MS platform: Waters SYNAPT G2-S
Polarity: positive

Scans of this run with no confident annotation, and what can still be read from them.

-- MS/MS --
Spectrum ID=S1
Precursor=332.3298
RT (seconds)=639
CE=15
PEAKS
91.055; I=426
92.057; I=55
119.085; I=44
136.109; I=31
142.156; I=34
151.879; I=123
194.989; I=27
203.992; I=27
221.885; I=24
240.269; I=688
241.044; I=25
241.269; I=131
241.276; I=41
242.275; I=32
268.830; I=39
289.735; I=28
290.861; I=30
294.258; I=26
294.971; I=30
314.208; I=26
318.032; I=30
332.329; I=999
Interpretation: Tentatively Benzyl-dimethyl-tetradecylammonium, CCCCCCCCCCCCCC[N+](C)(C)Cc1ccccc1 or a related isomer (C23H42N, [M]+). Likely class: Benzene and substituted derivatives. A better scan would help confirm this.
Chance of each structure: Benzyl-dimethyl-tetradecylammonium, CCCCCCCCCCCCCC[N+](C)(C)Cc1ccccc1 as [M]+: 0.58; Piptamine(antibiotic), CCCCCCCCCCCCCCCN(C)Cc1ccccc1 as [M+H]+: 0.06; N-benzylhexadecan-1-amine, CCCCCCCCCCCCCCCCNCc1ccccc1 as [M+H]+: 0.03; something else: 0.33
Fragment ions: 332.329 = precursor; 240.269 = C16H34N+ (loss of C7H8); 119.085 = C9H11+; 91.055 = C7H7+

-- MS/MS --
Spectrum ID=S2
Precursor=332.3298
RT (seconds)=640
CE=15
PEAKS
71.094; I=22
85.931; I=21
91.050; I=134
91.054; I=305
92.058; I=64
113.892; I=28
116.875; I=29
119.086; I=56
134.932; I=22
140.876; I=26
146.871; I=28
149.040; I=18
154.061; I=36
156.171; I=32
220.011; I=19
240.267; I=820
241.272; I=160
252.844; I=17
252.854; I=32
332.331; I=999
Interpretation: Tentatively Benzyl-dimethyl-tetradecylammonium, CCCCCCCCCCCCCC[N+](C)(C)Cc1ccccc1 or a related isomer (C23H42N, [M]+). Likely class: Benzene and substituted derivatives. A better scan would help confirm this.
Chance of each structure: Benzyl-dimethyl-tetradecylammonium, CCCCCCCCCCCCCC[N+](C)(C)Cc1ccccc1 as [M]+: 0.58; N-benzylhexadecan-1-amine, CCCCCCCCCCCCCCCCNCc1ccccc1 as [M+H]+: 0.07; Piptamine(antibiotic), CCCCCCCCCCCCCCCN(C)Cc1ccccc1 as [M+H]+: 0.04; something else: 0.31
Fragment ions: 332.331 = precursor; 240.267 = C16H34N+ (loss of C7H8); 119.086 = C9H11+; 91.054 = C7H7+

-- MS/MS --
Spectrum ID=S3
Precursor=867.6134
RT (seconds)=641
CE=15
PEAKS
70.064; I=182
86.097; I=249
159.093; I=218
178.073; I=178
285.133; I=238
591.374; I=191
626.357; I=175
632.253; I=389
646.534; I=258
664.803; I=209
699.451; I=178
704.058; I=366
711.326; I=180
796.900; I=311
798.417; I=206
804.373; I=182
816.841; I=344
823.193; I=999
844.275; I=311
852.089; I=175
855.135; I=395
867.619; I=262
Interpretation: Small ions: 86.097 C5H12N+, 70.064 C4H8N+. Possible markers: 86.097 (leucine or isoleucine immonium), 70.064 (proline immonium). The spectrum may be mixed.

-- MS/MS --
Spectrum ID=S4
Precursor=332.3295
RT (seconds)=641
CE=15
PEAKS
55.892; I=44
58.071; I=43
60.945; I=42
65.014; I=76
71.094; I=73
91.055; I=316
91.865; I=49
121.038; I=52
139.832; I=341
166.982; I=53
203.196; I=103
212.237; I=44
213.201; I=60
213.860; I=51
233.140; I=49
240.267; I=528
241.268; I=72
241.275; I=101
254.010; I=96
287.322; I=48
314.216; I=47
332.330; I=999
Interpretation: Tentatively Benzyl-dimethyl-tetradecylammonium, CCCCCCCCCCCCCC[N+](C)(C)Cc1ccccc1 or a related isomer (C23H42N, [M]+). Likely class: Benzene and substituted derivatives.
Chance of each structure: Benzyl-dimethyl-tetradecylammonium, CCCCCCCCCCCCCC[N+](C)(C)Cc1ccccc1 as [M]+: 0.62; Piptamine(antibiotic), CCCCCCCCCCCCCCCN(C)Cc1ccccc1 as [M+H]+: 0.08; N-benzylhexadecan-1-amine, CCCCCCCCCCCCCCCCNCc1ccccc1 as [M+H]+: 0.04; something else: 0.26
Fragment ions: 332.330 = precursor; 240.267 = C16H34N+ (loss of C7H8); 212.237 = C14H30N+ (loss of C9H12); 91.055 = C7H7+

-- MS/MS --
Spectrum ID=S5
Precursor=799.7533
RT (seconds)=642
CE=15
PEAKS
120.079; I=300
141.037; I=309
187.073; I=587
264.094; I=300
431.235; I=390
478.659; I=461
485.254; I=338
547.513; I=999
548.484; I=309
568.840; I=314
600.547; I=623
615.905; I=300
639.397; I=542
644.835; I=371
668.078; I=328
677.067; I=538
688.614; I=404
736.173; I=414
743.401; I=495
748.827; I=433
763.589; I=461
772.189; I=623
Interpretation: Unassigned. The spectrum may be mixed.

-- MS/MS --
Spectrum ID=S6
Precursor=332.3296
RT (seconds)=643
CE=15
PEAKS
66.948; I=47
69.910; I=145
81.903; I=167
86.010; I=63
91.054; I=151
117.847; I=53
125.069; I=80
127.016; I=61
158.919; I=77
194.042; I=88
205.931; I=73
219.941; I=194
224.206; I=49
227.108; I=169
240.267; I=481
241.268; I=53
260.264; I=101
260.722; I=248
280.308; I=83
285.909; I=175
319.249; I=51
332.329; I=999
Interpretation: Tentatively Benzyl-dimethyl-tetradecylammonium, CCCCCCCCCCCCCC[N+](C)(C)Cc1ccccc1 or a related isomer (C23H42N, [M]+).

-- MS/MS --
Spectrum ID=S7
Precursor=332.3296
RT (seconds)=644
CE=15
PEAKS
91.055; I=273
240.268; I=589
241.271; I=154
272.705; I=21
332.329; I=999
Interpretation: Tentatively Benzyl-dimethyl-tetradecylammonium, CCCCCCCCCCCCCC[N+](C)(C)Cc1ccccc1 or a related isomer (C23H42N, [M]+). Likely class: Benzene and substituted derivatives. A better scan would help confirm this.
Chance of each structure: Benzyl-dimethyl-tetradecylammonium, CCCCCCCCCCCCCC[N+](C)(C)Cc1ccccc1 as [M]+: 0.58; N-benzylhexadecan-1-amine, CCCCCCCCCCCCCCCCNCc1ccccc1 as [M+H]+: 0.07; Piptamine(antibiotic), CCCCCCCCCCCCCCCN(C)Cc1ccccc1 as [M+H]+: 0.04; something else: 0.31
Fragment ions: 332.329 = precursor; 240.268 = C16H34N+ (loss of C7H8); 91.055 = C7H7+

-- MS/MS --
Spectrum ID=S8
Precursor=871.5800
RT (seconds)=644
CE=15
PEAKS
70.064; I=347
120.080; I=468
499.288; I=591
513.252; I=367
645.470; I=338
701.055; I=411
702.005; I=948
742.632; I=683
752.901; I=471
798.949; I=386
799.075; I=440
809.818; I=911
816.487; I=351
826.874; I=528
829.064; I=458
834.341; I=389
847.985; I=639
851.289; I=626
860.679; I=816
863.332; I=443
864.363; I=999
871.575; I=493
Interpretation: Small ions: 70.064 C4H8N+. Possible markers: 70.064 (proline immonium). The spectrum may be mixed.

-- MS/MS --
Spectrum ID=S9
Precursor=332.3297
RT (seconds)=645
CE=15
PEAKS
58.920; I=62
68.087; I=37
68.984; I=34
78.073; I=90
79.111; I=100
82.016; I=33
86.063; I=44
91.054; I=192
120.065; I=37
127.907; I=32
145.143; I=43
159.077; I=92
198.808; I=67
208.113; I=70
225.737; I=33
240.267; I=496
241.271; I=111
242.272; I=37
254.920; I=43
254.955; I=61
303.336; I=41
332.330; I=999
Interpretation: Tentatively Benzyl-dimethyl-tetradecylammonium, CCCCCCCCCCCCCC[N+](C)(C)Cc1ccccc1 or a related isomer (C23H42N, [M]+). Likely class: Benzene and substituted derivatives.
Chance of each structure: Benzyl-dimethyl-tetradecylammonium, CCCCCCCCCCCCCC[N+](C)(C)Cc1ccccc1 as [M]+: 0.62; Piptamine(antibiotic), CCCCCCCCCCCCCCCN(C)Cc1ccccc1 as [M+H]+: 0.07; N-benzylhexadecan-1-amine, CCCCCCCCCCCCCCCCNCc1ccccc1 as [M+H]+: 0.05; something else: 0.26
Fragment ions: 332.330 = precursor; 240.267 = C16H34N+ (loss of C7H8); 91.054 = C7H7+

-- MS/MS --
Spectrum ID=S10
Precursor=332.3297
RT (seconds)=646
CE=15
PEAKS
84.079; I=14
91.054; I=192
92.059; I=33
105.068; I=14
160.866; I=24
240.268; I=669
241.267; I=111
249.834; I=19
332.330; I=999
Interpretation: Tentatively Benzyl-dimethyl-tetradecylammonium, CCCCCCCCCCCCCC[N+](C)(C)Cc1ccccc1 or a related isomer (C23H42N, [M]+). Likely class: Benzene and substituted derivatives. A better scan would help confirm this.
Chance of each structure: Benzyl-dimethyl-tetradecylammonium, CCCCCCCCCCCCCC[N+](C)(C)Cc1ccccc1 as [M]+: 0.58; Piptamine(antibiotic), CCCCCCCCCCCCCCCN(C)Cc1ccccc1 as [M+H]+: 0.03; something else: 0.39
Fragment ions: 332.330 = precursor; 240.268 = C16H34N+ (loss of C7H8); 91.054 = C7H7+

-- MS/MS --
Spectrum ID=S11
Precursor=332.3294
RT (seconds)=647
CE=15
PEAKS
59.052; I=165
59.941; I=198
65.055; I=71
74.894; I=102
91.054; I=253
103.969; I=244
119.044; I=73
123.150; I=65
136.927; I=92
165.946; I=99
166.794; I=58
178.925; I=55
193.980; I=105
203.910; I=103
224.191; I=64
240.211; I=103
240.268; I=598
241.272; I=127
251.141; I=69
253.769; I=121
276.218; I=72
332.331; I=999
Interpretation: Tentatively Benzyl-dimethyl-tetradecylammonium, CCCCCCCCCCCCCC[N+](C)(C)Cc1ccccc1 or a related isomer (C23H42N, [M]+).

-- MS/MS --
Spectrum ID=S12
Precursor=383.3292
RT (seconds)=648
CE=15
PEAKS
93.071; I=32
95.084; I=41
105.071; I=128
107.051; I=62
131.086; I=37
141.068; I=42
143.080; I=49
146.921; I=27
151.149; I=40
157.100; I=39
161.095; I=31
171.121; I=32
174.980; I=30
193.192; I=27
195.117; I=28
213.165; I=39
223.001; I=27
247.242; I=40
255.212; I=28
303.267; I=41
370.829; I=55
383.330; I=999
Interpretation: Ion formula probably C27H43O+. The call may need more than this one scan.
Fragment ions: 383.330 = precursor; 303.267 = C21H35O+ (loss of C6H8); 255.212 = C19H27+ (loss of C8H16O); 247.242 = C18H31+ (loss of C9H12O); 213.165 = C16H21+ (loss of C11H22O); 195.117 = C15H15+ (loss of C12H28O); 193.192 = C14H25+ (loss of C13H18O); 161.095 = C11H13O+; 157.100 = C12H13+; 151.149 = C11H19+; 141.068 = C11H9+; 131.086 = C10H11+; 105.071 = C8H9+; 95.084 = C7H11+; 93.071 = C7H9+

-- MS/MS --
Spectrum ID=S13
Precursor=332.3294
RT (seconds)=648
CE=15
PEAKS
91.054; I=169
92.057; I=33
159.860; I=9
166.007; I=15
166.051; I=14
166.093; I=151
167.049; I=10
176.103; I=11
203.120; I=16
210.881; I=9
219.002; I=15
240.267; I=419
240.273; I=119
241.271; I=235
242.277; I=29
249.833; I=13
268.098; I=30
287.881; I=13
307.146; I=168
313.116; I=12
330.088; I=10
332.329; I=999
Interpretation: Tentatively Benzyl-dimethyl-tetradecylammonium, CCCCCCCCCCCCCC[N+](C)(C)Cc1ccccc1 or a related isomer (C23H42N, [M]+).

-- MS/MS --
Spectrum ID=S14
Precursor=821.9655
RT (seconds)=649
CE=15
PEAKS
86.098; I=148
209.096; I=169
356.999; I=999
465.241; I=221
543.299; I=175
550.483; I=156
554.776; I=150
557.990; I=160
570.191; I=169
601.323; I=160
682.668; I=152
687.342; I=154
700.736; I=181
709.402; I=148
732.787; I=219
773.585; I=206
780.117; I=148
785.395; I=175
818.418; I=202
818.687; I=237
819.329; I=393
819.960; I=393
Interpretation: Small ions: 86.098 C5H12N+. The spectrum may be mixed.

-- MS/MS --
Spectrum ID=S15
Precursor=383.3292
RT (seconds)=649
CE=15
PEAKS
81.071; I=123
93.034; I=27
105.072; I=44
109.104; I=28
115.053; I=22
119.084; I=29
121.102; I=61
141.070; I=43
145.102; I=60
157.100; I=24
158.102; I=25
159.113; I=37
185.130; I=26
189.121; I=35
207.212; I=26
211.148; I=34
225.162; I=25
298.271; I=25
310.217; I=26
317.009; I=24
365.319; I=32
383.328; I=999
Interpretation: Ion formula probably C27H43O+.
Chance of each structure: 7-dehydrodesmosterol, CC(C)=CCCC(C)C1CCC2C3=CC=C4CC(O)CCC4(C)C3CCC21C as [M+H]+: 0.23; alfacalcidol, C=C1C(=CC=C2CCCC3(C)C2CCC3C(C)CCCC(C)C)CC(O)CC1O as [M+H-H2O]+: 0.06; CC(C)CCCC(C)C1CCC2C3=CC=C4CC(O)CCC4(C)C3=CCC21C as [M+H]+: 0.03; something else: 0.68
Fragment ions: 383.328 = precursor; 365.319 = C27H41+ (loss of H2O); 225.162 = C17H21+ (loss of C10H22O); 211.148 = C16H19+ (loss of C11H24O); 207.212 = C15H27+ (loss of C12H16O); 185.130 = C14H17+ (loss of C13H26O); 157.100 = C12H13+; 145.102 = C11H13+; 141.070 = C11H9+; 121.102 = C9H13+; 119.084 = C9H11+; 115.053 = C9H7+; 93.034 = C6H5O+; 81.071 = C6H9+

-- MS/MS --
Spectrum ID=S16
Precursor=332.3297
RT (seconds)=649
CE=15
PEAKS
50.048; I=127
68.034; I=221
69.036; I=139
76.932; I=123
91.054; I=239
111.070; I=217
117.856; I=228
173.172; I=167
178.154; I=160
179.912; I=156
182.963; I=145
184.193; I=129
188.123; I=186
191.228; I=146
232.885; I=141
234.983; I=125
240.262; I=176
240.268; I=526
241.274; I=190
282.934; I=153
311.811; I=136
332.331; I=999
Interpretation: Ion formula probably C23H42N+. Much of the strong signal is not assigned to this ion.

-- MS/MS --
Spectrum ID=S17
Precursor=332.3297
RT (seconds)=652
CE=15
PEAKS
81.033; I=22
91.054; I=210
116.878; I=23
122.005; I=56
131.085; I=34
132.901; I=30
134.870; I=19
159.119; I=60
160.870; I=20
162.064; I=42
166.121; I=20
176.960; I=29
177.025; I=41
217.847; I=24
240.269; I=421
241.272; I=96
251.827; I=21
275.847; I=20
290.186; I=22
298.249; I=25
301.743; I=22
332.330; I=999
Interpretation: Tentatively Benzyl-dimethyl-tetradecylammonium, CCCCCCCCCCCCCC[N+](C)(C)Cc1ccccc1 or a related isomer (C23H42N, [M]+). Likely class: Benzene and substituted derivatives.
Chance of each structure: Benzyl-dimethyl-tetradecylammonium, CCCCCCCCCCCCCC[N+](C)(C)Cc1ccccc1 as [M]+: 0.62; N-benzylhexadecan-1-amine, CCCCCCCCCCCCCCCCNCc1ccccc1 as [M+H]+: 0.07; Piptamine(antibiotic), CCCCCCCCCCCCCCCN(C)Cc1ccccc1 as [M+H]+: 0.04; something else: 0.27
Fragment ions: 332.330 = precursor; 240.269 = C16H34N+ (loss of C7H8); 131.085 = C10H11+; 91.054 = C7H7+

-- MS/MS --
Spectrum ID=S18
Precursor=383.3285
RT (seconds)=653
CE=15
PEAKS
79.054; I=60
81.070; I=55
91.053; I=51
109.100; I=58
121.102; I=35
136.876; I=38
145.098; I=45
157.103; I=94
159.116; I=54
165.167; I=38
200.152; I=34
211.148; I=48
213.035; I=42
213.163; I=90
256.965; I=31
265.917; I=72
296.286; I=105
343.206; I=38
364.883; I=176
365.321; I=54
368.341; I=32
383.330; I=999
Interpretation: Ion formula probably C27H43O+. The call may need more than this one scan.

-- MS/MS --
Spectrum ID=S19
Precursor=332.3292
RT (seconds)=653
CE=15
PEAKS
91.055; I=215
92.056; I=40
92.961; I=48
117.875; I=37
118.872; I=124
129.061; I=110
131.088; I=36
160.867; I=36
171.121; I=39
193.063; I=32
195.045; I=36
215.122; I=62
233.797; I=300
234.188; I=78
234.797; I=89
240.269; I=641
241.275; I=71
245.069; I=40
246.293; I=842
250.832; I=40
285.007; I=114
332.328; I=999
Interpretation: Ion formula probably C23H42N+.

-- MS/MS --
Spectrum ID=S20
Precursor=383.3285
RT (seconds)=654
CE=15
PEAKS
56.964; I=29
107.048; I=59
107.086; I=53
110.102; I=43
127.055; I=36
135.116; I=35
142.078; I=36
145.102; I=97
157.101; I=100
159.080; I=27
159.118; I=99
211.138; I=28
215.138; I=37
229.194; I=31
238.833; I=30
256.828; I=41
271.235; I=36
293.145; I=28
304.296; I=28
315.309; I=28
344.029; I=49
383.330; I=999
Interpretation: Formula candidates: C27H43O+ (score 0.72, explains 52%); C22H43N2O3+ (score 0.25, explains 64%). If C27H43O+: peaks explained: 229.194 C17H25+, 159.118 C12H15+, 159.080 C11H11O+, 157.101 C12H13+, 145.102 C11H13+, 135.116 C10H15+, 127.055 C10H7+, 107.086 C8H11+, 107.048 C7H7O+.

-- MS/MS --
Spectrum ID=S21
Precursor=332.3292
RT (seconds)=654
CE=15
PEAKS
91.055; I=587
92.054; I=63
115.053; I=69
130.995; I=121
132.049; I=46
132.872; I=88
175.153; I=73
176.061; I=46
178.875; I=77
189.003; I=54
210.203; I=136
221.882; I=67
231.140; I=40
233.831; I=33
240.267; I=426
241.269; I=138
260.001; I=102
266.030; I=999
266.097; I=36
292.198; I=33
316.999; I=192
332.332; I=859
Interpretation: Ion formula probably C23H42N+.

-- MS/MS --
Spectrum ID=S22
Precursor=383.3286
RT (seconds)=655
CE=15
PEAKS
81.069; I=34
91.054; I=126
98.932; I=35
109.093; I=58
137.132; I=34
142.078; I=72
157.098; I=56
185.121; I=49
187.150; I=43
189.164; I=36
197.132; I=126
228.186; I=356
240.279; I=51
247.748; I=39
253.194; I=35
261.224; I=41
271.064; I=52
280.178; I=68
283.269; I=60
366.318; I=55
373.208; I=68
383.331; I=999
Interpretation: Ion formula probably C27H43O+. A better scan would help confirm this.
Fragment ions: 383.331 = precursor; 253.194 = C19H25+ (loss of C8H18O); 197.132 = C15H17+ (loss of C12H26O); 189.164 = C14H21+ (loss of C13H22O); 137.132 = C10H17+; 91.054 = C7H7+; 81.069 = C6H9+
